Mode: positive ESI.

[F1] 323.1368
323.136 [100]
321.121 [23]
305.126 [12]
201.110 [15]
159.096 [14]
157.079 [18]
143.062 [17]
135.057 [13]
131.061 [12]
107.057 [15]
Mass differences fit H2O to 305.126. No confident formula. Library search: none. RT 2.7 min.

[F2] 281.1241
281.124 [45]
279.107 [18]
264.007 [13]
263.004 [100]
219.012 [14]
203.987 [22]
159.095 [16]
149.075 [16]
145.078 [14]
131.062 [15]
No confident formula. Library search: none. RT 2.8 min.

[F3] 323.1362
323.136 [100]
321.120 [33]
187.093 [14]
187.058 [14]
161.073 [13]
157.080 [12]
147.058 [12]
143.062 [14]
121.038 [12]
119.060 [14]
Small ions: 119.060 C7H7N2+. No confident formula. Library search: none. RT 2.8 min.

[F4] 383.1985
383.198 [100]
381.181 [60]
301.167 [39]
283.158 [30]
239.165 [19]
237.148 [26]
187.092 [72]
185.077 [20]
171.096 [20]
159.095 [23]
Best ion formula, uncertain: C22H27N2O4+. RT 2.8 min.

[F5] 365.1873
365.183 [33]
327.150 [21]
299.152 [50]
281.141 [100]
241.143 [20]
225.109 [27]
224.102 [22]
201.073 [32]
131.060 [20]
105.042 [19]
Best ion formula, uncertain: C22H25N2O3+. This ion alone may not settle the call. Some main peaks are unassigned, so the spectrum may be mixed. RT 2.8 min.

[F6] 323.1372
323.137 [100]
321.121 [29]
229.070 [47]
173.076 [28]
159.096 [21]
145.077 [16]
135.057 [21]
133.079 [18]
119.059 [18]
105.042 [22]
No confident formula. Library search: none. RT 2.8 min.

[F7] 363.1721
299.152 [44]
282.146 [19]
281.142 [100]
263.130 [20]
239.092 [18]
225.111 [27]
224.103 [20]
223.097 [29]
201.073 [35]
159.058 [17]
No confident formula. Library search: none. RT 2.9 min.

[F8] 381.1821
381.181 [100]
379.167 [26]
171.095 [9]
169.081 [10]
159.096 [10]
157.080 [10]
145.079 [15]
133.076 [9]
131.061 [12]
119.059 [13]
The ion is C22H25N2O4+. A better scan would help confirm this. RT 2.9 min.

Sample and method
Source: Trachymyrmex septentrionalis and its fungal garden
Acquired on: impact HD
Extract: dichloromethane:methanol 2:1
Latitude and longitude as deposited: 39.78 N, 74.63 W
Material: fungus garden
Data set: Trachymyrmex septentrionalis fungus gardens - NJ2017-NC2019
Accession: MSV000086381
